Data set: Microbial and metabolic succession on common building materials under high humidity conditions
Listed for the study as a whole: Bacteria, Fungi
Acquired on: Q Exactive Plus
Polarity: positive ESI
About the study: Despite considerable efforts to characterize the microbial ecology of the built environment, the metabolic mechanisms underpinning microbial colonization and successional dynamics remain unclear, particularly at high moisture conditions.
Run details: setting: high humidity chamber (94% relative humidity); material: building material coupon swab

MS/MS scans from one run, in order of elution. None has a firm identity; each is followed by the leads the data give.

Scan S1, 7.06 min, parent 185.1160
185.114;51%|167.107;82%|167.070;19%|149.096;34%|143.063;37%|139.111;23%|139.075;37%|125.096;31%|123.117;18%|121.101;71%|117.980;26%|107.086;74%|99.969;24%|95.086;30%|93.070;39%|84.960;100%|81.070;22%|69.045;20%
Precursor loses H2O to 167.107, 2 H2O to 149.096, C2H6O to 139.075, CH2O2 + H2O to 121.101. Fragments with one fitting formula: 167.107 C10H15O2+, 125.096 C8H13O+, 123.117 C9H15+, 121.101 C9H13+, 107.086 C8H11+, 95.086 C7H11+, 93.070 C7H9+, 81.070 C6H9+.

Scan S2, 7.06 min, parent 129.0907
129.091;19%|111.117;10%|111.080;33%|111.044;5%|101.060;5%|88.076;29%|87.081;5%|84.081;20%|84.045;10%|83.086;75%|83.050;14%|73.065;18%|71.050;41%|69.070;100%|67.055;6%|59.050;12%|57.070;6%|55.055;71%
Precursor loses H2O to 111.080, CH2O2 to 83.086, C2H6O to 83.050, C2H4O2 to 69.070. Fragments with one fitting formula: 111.080 C7H11O+, 101.060 C5H9O2+, 88.076 C4H10NO+, 84.081 C5H10N+, 84.045 C4H6NO+, 83.086 C6H11+, 83.050 C5H7O+, 73.065 C4H9O+, 71.050 C4H7O+, 69.070 C5H9+, 67.055 C5H7+, 59.050 C3H7O+, 57.070 C4H9+. Commonly read as 84.081 (lysine or pipecolate immonium), though other structures fit.

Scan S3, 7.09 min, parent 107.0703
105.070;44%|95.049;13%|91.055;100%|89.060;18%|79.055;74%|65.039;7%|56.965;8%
Ion formula C4H11O3+; adduct and structure open. This scan alone may not settle the call. Some main peaks are unassigned, so the spectrum may be mixed.

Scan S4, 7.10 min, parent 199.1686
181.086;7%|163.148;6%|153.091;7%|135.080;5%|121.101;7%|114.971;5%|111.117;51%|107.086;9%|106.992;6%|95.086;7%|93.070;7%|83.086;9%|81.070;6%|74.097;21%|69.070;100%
C12H23O2+; most likely C12H22O2 as [M+H]+. No structure assigned.
Fragment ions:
  69.070: C5H9+ (loss of C7H14O2)
  81.070: C6H9+ (loss of C6H14O2)
  83.086: C6H11+ (loss of C6H12O2)
  93.070: C7H9+ (loss of C5H14O2)
  95.086: C7H11+ (loss of C5H12O2)
  107.086: C8H11+ (loss of C4H12O2)
  111.117: C8H15+ (loss of C4H8O2)
  121.101: C9H13+ (loss of C3H10O2)
  163.148: C12H19+ (loss of 2 H2O)

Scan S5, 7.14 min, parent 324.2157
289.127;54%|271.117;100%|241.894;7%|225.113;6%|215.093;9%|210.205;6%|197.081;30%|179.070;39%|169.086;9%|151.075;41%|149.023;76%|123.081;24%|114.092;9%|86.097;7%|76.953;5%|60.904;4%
Ion formula C18H30NO4+; adduct and structure open.
Fragment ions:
  123.081: C8H11O+
  149.023: C8H5O3+ (loss of C10H25NO)
  151.075: C9H11O2+ (loss of C9H19NO2)
  169.086: C9H13O3+ (loss of C9H17NO)
  179.070: C10H11O3+ (loss of C8H19NO)
  197.081: C10H13O4+ (loss of C8H17N)

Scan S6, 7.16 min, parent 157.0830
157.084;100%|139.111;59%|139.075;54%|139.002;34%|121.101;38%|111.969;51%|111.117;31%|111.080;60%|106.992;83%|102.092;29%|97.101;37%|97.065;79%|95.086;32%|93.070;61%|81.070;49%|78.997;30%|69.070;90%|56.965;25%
Tentative composition C6H14NaO3+. This scan alone may not settle the call.

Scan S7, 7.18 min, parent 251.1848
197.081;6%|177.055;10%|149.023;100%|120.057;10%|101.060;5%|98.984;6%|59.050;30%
Tentative composition C12H27O5+. This spectrum alone may not be enough to confirm it. Some main peaks are unassigned, so the spectrum may be mixed.

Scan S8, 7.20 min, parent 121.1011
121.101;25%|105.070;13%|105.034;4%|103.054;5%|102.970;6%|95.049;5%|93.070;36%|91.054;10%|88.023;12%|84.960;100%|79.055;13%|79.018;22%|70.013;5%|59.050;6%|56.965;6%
Ion formula C9H13+; adduct and structure open. This scan alone may not settle the call. Some main peaks are unassigned, so the spectrum may be mixed.

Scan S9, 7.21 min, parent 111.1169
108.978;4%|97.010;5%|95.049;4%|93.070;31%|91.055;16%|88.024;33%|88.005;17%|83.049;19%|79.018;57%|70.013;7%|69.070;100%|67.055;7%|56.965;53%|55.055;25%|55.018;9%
Ion formula C8H15+; adduct and structure open. This scan alone may not settle the call.

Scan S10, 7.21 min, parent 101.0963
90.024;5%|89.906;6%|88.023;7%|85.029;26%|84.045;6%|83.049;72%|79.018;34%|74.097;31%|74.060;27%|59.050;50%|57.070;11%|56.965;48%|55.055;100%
Tentative composition C6H13O+. This scan alone may not settle the call.

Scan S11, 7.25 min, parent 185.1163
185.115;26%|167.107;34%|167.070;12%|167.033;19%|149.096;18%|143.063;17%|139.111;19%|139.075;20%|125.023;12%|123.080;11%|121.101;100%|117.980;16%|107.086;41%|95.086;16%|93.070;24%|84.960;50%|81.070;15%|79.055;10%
C10H17O3+; most likely C10H16O3 as [M+H]+. No structure assigned.
Fragment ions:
  79.055: C6H7+ (loss of C4H10O3)
  81.070: C6H9+ (loss of C4H8O3)
  93.070: C7H9+ (loss of C3H8O3)
  95.086: C7H11+ (loss of C3H6O3)
  107.086: C8H11+ (loss of C2H6O3)
  121.101: C9H13+ (loss of CH2O2 + H2O)
  123.080: C8H11O+ (loss of C2H6O2)
  139.075: C8H11O2+ (loss of C2H6O)
  139.111: C9H15O+ (loss of CH2O2)
  149.096: C10H13O+ (loss of 2 H2O)
  167.107: C10H15O2+ (loss of H2O)

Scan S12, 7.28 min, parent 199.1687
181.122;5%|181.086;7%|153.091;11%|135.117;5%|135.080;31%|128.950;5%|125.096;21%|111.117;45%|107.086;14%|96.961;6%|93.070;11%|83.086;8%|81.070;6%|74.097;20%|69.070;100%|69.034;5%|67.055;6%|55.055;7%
C12H23O2+; most likely C12H22O2 as [M+H]+. No structure assigned.
Fragment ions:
  55.055: C4H7+ (loss of C8H16O2)
  67.055: C5H7+ (loss of C7H16O2)
  69.034: C4H5O+ (loss of C8H18O)
  69.070: C5H9+ (loss of C7H14O2)
  81.070: C6H9+ (loss of C6H14O2)
  83.086: C6H11+ (loss of C6H12O2)
  93.070: C7H9+ (loss of C5H14O2)
  107.086: C8H11+ (loss of C4H12O2)
  111.117: C8H15+ (loss of C4H8O2)
  125.096: C8H13O+ (loss of C4H10O)
  135.117: C10H15+ (loss of C2H8O2)

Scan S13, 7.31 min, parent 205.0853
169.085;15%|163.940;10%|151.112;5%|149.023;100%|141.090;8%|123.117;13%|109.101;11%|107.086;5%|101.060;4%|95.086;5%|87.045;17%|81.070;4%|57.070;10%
[M+H-H2O]+ of C12H14O4, probably Monobutyl phthalate, CCCCOC(=O)c1ccccc1C(=O)O.
Fragment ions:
  57.070: C4H9+ (loss of C8H4O3)
  81.070: C6H9+ (loss of C6H4O3)
  87.045: C4H7O2+ (loss of C8H6O)
  101.060: C5H9O2+ (loss of C7H4O)
  107.086: C8H11+ (loss of C4H2O3)
  149.023: C8H5O3+ (loss of C4H8)
Ranked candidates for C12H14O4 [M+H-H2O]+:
  Monobutyl phthalate, CCCCOC(=O)c1ccccc1C(=O)O: 0.78
  Diethyl phthalate, CCOC(=O)c1ccccc1C(=O)OCC: 0.04
  something else: 0.18

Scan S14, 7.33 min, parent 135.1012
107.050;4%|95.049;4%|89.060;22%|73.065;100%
[M+H]+ of C6H14O3, probably 2-(2-Ethoxyethoxy)ethanol, CCOCCOCCO. Likely class: Organooxygen compounds.
Fragment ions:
  73.065: C4H9O+ (loss of C2H6O2)
  89.060: C4H9O2+ (loss of C2H6O)
Ranked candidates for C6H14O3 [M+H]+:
  2-(2-Ethoxyethoxy)ethanol, CCOCCOCCO: 0.80
  something else: 0.20

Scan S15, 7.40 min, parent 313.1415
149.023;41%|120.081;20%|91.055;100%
Fragments with one fitting formula: 120.081 C8H10N+, 91.055 C7H7+. Commonly read as 120.081 (phenylalanine immonium), 91.055 (benzyl or tropylium), though other structures fit. Ranked ion formulas (unconfirmed): C14H22ClN4O2+, score 0.18.

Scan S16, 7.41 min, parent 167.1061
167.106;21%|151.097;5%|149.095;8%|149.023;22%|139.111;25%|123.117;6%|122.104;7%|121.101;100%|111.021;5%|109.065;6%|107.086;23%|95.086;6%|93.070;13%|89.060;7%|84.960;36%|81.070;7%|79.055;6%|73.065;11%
C10H15O2+; most likely C10H14O2 as [M+H]+. No structure assigned.
Fragment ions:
  73.065: C4H9O+ (loss of C6H6O)
  79.055: C6H7+ (loss of C4H8O2)
  81.070: C6H9+ (loss of C4H6O2)
  93.070: C7H9+ (loss of C3H6O2)
  95.086: C7H11+ (loss of C3H4O2)
  107.086: C8H11+ (loss of C2H4O2)
  109.065: C7H9O+ (loss of C3H6O)
  121.101: C9H13+ (loss of CH2O2)
  123.117: C9H15+ (loss of CO2)
  139.111: C9H15O+ (loss of CO)
  149.095: C10H13O+ (loss of H2O)
  167.106: precursor
Ranked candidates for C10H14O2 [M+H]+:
  C=C(C)C1CC(=O)C2(C)OC2C1: 0.17
  Nepetalactone, CC1=COC(=O)C2C(C)CCC12: 0.11
  Wine lactone, CC1=CC2OC(=O)C(C)C2CC1: 0.07
  something else: 0.65

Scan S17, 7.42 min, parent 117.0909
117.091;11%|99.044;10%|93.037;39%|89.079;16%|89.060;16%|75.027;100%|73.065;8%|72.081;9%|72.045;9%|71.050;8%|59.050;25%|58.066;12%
C6H13O2+; most likely C6H12O2 as [M+H]+. No structure assigned. Some main peaks are unassigned, so the spectrum may be mixed.

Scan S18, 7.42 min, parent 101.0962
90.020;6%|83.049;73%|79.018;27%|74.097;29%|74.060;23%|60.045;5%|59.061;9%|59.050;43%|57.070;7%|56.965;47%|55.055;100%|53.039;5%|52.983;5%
Tentative composition C6H13O+. This scan alone may not settle the call.

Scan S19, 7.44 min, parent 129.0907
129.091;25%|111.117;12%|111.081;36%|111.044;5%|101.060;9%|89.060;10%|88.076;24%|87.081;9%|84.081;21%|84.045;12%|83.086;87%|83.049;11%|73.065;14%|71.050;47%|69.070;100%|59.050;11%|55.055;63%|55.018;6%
Precursor loses H2O to 111.081, CH2O2 to 83.086, C2H6O to 83.049, C2H4O2 to 69.070. Fragments with one fitting formula: 111.081 C7H11O+, 101.060 C5H9O2+, 89.060 C4H9O2+, 88.076 C4H10NO+, 87.081 C5H11O+, 84.081 C5H10N+, 84.045 C4H6NO+, 83.086 C6H11+, 83.049 C5H7O+, 73.065 C4H9O+, 71.050 C4H7O+, 69.070 C5H9+, 59.050 C3H7O+, 55.018 C3H3O+. Commonly read as 84.081 (lysine or pipecolate immonium), though other structures fit.

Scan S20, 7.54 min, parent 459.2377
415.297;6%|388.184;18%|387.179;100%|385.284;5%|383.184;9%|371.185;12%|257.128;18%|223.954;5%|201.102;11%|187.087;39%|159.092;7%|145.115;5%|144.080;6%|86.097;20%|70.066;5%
Fragments with one fitting formula: 159.092 C10H11N2+, 144.080 C10H10N+, 86.097 C5H12N+. Commonly read as 86.097 (leucine or isoleucine immonium), though other structures fit.

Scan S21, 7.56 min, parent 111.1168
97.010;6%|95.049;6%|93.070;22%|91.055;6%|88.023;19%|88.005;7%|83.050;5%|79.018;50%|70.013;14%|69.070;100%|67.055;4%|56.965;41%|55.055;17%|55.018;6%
Ion formula C8H15+; adduct and structure open. This scan alone may not settle the call.

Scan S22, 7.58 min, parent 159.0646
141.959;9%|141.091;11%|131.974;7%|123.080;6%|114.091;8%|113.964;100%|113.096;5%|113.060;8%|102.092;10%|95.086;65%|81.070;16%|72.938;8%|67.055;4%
Ion formula C7H11O4+; adduct and structure open. This ion alone may not settle the call.

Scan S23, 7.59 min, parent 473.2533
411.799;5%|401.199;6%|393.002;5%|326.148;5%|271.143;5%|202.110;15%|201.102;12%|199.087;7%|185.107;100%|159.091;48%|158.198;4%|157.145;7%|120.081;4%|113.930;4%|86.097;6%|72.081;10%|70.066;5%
Tentative composition C28H33N4O3+.
Fragment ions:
  70.066: C4H8N+
  72.081: C4H10N+
  86.097: C5H12N+
  120.081: C8H10N+
  157.145: C7H17N4+
  159.091: C10H11N2+
  185.107: C12H13N2+
  199.087: C12H11N2O+
  201.102: C12H13N2O+
  202.110: C12H14N2O+•
  271.143: C16H19N2O2+
  326.148: C18H20N3O3+ (loss of C10H13N)

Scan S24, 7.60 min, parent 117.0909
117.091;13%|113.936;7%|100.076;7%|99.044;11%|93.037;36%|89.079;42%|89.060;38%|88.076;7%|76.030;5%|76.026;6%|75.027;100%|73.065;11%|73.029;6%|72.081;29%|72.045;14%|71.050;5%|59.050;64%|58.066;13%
Ion formula C6H13O2+; adduct and structure open. Some main peaks are unassigned, so the spectrum may be mixed.

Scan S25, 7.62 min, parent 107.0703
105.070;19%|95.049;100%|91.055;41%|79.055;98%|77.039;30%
Ion formula C4H11O3+; adduct and structure open. This scan alone may not settle the call.
